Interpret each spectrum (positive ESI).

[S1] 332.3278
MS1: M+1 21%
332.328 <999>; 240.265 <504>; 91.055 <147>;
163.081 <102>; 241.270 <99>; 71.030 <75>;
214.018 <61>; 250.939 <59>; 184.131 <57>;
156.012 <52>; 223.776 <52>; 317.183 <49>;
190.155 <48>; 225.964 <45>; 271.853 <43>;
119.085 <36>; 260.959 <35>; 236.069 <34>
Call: Ion formula C23H42N+; adduct and structure open. A better scan would help confirm this. Elutes at 1111 s. Energy setting: 15.

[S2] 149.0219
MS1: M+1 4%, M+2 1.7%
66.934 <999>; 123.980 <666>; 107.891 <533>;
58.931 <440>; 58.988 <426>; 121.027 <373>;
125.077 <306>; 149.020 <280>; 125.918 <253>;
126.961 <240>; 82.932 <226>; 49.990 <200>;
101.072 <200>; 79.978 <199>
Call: Precursor loses CO to 121.027. Elutes at 1156 s. Energy setting: 15.

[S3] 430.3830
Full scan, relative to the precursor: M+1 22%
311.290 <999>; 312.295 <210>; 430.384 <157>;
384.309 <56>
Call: [M]+ of C25H52NO4; a weak lead is bis(2-hydroxyethyl)-methyl-(2-octadecanoyloxyethyl)azanium, CCCCCCCCCCCCCCCCCC(=O)OCC[N+](C)(CCO)CCO or something close to it. A better scan would help confirm this. Estimated probability 0.56. Elutes at 1199 s. Energy setting: 15.
Annotated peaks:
  311.290 C20H39O2+
  430.384 precursor
Chance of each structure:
  bis(2-hydroxyethyl)-methyl-(2-octadecanoyloxyethyl)azanium, CCCCCCCCCCCCCCCCCC(=O)OCC[N+](C)(CCO)CCO as [M]+, p=56%
  2-(2-prop-2-enoxyethoxy)ethyl octadecanoate, C=CCOCCOCCOC(=O)CCCCCCCCCCCCCCCCC as [M+NH4]+, p=3%
  2-[2-[2-(methylamino)ethoxy]ethoxy]ethyl octadecanoate, CCCCCCCCCCCCCCCCCC(=O)OCCOCCOCCNC as [M+H]+, p=3%
  not listed, p=38%

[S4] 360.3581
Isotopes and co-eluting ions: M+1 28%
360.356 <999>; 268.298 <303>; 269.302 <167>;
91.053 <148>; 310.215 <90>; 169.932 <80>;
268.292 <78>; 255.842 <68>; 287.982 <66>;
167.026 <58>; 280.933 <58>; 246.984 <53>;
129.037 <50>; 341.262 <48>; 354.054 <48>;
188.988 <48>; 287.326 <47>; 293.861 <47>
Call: Ion formula C25H46N+; adduct and structure open. A better scan would help confirm this. Elutes at 1201 s. Energy setting: 15.

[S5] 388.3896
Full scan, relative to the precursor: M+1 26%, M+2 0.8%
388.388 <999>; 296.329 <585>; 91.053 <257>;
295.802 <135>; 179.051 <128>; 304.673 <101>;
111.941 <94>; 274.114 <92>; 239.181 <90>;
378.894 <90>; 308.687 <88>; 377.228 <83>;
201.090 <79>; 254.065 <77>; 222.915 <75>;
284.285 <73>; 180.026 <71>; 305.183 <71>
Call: [M]+ of C27H50N; a weak lead is N-Benzyldimethylstearyl ammonium, CCCCCCCCCCCCCCCCCC[N+](C)(C)Cc1ccccc1 or something close to it. Elutes at 1256 s. Energy setting: 15.

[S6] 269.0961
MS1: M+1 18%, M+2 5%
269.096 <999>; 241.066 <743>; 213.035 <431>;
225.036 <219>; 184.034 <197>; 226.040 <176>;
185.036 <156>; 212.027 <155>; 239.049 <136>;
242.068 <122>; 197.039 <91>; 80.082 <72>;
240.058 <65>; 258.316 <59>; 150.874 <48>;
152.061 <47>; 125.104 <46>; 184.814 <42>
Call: Likely metal adduct ion. Estimated probability 0.66. Elutes at 1301 s. Energy setting: 15.

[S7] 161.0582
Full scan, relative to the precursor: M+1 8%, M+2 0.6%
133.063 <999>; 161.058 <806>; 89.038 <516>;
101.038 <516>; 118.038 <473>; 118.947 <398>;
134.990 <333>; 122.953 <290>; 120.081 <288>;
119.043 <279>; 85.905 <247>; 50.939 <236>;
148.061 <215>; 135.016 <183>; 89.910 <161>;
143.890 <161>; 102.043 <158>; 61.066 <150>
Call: Ranked ion formulas (unconfirmed): C10H9O2+ (score 0.62, explains 30%). Assuming C10H9O2+: peaks explained: 133.063 C9H9O+, 101.038 C8H5+, 89.038 C7H5+. Precursor loses CO to 133.063, C2H4O2 to 101.038. Elutes at 1327 s. Energy setting: 15.

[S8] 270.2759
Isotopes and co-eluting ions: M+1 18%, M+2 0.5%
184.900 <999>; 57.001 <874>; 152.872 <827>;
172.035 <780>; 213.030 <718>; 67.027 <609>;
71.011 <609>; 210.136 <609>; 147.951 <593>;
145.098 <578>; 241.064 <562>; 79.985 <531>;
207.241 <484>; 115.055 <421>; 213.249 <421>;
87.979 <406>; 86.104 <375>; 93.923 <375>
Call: No confident match or formula. Elutes at 1347 s. Energy setting: 15.

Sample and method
MS platform: Waters SYNAPT G2-S
